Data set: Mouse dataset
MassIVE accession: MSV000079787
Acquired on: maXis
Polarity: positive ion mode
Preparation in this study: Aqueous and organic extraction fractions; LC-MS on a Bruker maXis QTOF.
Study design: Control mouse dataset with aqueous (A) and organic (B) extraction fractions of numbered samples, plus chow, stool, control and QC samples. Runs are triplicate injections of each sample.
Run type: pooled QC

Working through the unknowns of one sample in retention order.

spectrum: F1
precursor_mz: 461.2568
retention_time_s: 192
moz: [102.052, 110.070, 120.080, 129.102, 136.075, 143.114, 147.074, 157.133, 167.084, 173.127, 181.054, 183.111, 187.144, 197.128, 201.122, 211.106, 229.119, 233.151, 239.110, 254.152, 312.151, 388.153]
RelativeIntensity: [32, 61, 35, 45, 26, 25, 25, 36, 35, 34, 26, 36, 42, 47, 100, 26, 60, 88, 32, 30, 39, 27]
By mass alone: 120.080 C8H10N+, 110.070 C5H8N3+. Commonly read as 120.080 (phenylalanine immonium), 110.070 (histidine immonium), though other structures fit. Formula: undetermined. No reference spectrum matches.

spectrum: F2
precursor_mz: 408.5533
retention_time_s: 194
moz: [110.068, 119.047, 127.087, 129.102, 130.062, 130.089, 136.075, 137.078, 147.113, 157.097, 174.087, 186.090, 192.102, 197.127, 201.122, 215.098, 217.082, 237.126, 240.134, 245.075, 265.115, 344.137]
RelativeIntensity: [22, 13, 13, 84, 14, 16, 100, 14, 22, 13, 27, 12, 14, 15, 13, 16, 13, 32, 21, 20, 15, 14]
By mass alone: 127.087 C6H11N2O+. Formula: undetermined. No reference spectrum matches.

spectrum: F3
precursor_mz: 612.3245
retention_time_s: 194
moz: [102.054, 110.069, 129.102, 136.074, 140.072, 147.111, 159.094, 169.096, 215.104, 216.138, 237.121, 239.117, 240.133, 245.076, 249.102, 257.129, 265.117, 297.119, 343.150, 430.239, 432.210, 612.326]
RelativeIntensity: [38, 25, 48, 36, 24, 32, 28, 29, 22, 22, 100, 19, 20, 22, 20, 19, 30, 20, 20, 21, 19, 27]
By mass alone: 147.111 C6H15N2O2+, 102.054 C4H8NO2+. Candidate ion formulas, none certain: C31H47N3NaO8+ (90% of fragment height). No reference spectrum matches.

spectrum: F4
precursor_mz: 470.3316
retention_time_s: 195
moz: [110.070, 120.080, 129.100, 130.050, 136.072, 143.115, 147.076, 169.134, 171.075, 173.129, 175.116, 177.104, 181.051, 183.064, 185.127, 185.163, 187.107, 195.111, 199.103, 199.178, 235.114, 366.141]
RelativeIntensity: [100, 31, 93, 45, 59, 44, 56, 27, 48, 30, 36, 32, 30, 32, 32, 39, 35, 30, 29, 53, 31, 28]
By mass alone: 171.075 C7H11N2O3+, 130.050 C5H8NO3+, 120.080 C8H10N+. Commonly read as 120.080 (phenylalanine immonium), though other structures fit. Formula: undetermined. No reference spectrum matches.

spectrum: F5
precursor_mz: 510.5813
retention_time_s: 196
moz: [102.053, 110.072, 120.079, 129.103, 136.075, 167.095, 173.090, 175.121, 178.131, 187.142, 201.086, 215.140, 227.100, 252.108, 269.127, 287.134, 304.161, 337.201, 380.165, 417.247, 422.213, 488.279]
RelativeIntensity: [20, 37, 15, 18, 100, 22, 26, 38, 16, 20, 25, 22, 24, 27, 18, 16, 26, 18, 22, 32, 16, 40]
By mass alone: 120.079 C8H10N+, 102.053 C4H8NO2+. Commonly read as 120.079 (phenylalanine immonium), though other structures fit. Formula: undetermined. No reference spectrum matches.

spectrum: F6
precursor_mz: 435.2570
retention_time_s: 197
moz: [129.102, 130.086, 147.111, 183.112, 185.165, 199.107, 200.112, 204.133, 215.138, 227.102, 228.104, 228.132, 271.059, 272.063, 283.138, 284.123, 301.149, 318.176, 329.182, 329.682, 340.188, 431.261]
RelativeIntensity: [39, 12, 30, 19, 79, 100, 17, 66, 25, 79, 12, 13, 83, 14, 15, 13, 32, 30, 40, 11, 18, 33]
By mass alone: 130.086 C6H12NO2+. Formula: undetermined. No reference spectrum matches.

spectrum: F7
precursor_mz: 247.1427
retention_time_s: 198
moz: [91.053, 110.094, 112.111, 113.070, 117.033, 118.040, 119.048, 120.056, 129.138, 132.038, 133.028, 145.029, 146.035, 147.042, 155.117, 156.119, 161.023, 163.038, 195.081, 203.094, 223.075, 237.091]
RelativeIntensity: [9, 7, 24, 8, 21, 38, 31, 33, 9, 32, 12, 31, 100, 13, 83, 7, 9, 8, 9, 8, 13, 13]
By mass alone: 129.138 C7H17N2+, 113.070 C5H9N2O+, 112.111 C7H14N+. Candidate ion formulas, none certain: C14H19N2O2+ (69% of fragment height). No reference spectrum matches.

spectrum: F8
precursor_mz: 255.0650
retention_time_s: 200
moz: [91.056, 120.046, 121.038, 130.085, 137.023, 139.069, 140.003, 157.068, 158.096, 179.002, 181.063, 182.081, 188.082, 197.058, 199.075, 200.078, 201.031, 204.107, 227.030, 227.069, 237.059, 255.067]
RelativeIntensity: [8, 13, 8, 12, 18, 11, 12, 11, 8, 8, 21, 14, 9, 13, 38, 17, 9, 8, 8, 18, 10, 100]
Mass differences fit CO to 227.069. Formula: undetermined. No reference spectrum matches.

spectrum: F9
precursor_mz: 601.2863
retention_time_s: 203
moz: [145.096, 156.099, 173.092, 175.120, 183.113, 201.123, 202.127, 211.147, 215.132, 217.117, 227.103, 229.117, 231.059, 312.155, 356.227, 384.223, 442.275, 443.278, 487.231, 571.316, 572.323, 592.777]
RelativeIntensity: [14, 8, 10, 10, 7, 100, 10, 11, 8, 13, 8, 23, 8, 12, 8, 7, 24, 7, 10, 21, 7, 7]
By mass alone: 145.096 C6H13N2O2+. Formula: undetermined. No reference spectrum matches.

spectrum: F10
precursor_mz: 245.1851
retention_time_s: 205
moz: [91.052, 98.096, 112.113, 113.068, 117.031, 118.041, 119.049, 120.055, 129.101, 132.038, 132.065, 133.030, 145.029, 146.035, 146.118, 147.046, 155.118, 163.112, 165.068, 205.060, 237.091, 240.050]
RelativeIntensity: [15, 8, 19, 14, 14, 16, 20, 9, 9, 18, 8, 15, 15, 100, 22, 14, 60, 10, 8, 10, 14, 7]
Best ion formula, uncertain: C12H25N2O3+. This scan alone may not settle the call. Some main peaks are unassigned, so the spectrum may be mixed.

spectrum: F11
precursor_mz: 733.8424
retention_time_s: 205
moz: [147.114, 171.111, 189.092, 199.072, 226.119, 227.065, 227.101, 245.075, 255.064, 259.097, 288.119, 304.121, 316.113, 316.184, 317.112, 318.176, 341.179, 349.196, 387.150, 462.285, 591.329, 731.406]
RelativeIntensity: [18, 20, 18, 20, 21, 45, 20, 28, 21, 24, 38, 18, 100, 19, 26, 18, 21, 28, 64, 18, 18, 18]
Formula: undetermined. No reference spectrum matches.

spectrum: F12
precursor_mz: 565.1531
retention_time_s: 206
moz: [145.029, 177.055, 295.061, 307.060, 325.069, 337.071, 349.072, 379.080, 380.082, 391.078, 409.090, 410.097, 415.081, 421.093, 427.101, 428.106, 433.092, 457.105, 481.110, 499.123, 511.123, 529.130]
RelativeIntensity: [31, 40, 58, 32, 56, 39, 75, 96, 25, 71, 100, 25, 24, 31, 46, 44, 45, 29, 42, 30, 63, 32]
Mass differences fit 2 H2O to 529.130, 3 H2O to 511.123. Formula: undetermined. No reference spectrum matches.

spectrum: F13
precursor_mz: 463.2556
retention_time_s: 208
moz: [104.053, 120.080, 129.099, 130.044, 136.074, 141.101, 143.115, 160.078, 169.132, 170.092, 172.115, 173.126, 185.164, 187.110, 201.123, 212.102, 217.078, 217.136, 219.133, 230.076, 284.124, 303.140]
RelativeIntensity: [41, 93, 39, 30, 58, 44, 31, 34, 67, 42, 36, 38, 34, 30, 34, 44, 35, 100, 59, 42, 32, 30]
By mass alone: 120.080 C8H10N+. Commonly read as 120.080 (phenylalanine immonium), though other structures fit. Formula: undetermined. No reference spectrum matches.

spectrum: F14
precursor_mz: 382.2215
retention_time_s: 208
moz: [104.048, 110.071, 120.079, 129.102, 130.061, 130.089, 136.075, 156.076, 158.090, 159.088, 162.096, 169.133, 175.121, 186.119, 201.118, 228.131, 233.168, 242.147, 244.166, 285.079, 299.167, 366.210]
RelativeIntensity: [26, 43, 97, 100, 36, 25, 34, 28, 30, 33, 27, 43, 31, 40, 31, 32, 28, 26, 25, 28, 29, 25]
Formula: undetermined. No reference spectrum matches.

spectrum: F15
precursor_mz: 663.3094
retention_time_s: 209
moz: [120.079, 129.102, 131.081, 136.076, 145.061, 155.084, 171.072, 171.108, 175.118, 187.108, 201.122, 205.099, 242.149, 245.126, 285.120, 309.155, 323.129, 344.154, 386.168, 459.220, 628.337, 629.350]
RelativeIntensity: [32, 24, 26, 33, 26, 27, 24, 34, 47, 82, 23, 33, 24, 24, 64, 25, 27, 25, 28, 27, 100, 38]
By mass alone: 136.076 C8H10NO+. Commonly read as 136.076 (tyrosine immonium), though other structures fit. Formula: undetermined. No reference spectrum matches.

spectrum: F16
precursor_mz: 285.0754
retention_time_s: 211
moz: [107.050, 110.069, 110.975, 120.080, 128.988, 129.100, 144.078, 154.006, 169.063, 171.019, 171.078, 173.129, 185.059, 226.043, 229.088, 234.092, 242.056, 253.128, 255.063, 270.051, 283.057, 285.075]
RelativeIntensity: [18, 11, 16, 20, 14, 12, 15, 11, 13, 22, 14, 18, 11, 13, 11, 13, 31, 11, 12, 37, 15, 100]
Mass differences fit CH2O to 255.063. By mass alone: 120.080 C8H10N+. Commonly read as 120.080 (phenylalanine immonium), though other structures fit. Formula: undetermined. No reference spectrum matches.

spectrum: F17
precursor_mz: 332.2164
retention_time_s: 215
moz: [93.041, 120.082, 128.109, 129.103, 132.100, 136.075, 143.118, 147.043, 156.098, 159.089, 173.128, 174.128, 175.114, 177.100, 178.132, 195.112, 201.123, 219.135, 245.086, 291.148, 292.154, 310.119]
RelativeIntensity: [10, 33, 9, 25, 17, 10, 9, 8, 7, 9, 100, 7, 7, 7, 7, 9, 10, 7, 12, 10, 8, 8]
Composition C15H30N3O5+; not identified further. This scan alone may not settle the call.
Ranked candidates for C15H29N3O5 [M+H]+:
  Thr-Val-Leu, CC(C)CC(NC(=O)C(NC(=O)C(N)C(C)O)C(C)C)C(=O)O 13%
  Ser-Ile-Ile, CCC(C)C(NC(=O)C(NC(=O)C(N)CO)C(C)CC)C(=O)O 10%
  Ser-Leu-Ile, CCC(C)C(NC(=O)C(CC(C)C)NC(=O)C(N)CO)C(=O)O 9%
  Ser-Leu-Leu, CC(C)CC(NC(=O)C(CC(C)C)NC(=O)C(N)CO)C(=O)O 8%
  Ser-Ile-Leu, CCC(C)C(NC(=O)C(N)CO)C(=O)NC(CC(C)C)C(=O)O 8%
  not listed 52%
Assigned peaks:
  m/z 201.123 C9H17N2O3+
  m/z 178.132 C10H16N3+
  m/z 177.100 C10H13N2O+
  m/z 173.128 C8H17N2O2+
  m/z 147.043 C9H7O2+
  m/z 143.118 C7H15N2O+
  m/z 136.075 C8H10NO+

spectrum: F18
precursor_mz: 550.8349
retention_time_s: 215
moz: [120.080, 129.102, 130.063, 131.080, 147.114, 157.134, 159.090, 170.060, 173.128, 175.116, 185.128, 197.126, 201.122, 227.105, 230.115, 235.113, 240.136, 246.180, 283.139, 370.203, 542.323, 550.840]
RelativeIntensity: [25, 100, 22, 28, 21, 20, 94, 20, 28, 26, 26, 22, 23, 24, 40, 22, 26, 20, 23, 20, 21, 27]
By mass alone: 157.134 C8H17N2O+, 131.080 C5H11N2O2+, 120.080 C8H10N+. Commonly read as 120.080 (phenylalanine immonium), though other structures fit. Formula: undetermined. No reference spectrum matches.

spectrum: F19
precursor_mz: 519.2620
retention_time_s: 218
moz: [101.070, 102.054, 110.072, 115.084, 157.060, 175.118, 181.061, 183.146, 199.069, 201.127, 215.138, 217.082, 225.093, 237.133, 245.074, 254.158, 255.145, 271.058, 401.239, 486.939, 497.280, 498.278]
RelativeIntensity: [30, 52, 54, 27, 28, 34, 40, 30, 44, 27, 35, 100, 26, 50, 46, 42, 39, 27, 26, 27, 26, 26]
By mass alone: 157.060 C6H9N2O3+, 102.054 C4H8NO2+, 101.070 C4H9N2O+. Formula: undetermined. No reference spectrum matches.

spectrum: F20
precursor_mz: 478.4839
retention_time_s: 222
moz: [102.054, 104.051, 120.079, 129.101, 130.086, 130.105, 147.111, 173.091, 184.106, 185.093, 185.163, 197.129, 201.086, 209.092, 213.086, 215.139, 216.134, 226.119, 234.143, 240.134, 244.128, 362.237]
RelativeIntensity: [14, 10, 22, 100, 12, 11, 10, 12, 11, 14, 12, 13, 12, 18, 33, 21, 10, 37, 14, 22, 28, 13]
By mass alone: 173.091 C7H13N2O3+, 147.111 C6H15N2O2+, 130.086 C6H12NO2+, 102.054 C4H8NO2+. Formula: undetermined. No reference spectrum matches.

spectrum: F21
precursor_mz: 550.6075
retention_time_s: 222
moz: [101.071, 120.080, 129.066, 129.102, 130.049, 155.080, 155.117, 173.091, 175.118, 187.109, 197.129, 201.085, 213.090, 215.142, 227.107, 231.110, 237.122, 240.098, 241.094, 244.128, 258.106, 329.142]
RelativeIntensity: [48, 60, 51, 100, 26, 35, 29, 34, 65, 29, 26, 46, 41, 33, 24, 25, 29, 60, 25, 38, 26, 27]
By mass alone: 130.049 C5H8NO3+, 120.080 C8H10N+, 101.071 C4H9N2O+. Commonly read as 120.080 (phenylalanine immonium), though other structures fit. Formula: undetermined. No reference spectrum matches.

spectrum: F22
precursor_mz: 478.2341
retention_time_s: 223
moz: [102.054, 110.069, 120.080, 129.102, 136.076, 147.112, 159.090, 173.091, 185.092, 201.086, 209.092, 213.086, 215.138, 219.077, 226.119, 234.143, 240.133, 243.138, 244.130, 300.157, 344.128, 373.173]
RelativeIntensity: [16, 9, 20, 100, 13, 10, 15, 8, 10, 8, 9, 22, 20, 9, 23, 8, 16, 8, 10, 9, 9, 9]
By mass alone: 136.076 C8H10NO+, 120.080 C8H10N+, 102.054 C4H8NO2+. Commonly read as 120.080 (phenylalanine immonium), though other structures fit. Formula: undetermined. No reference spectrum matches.
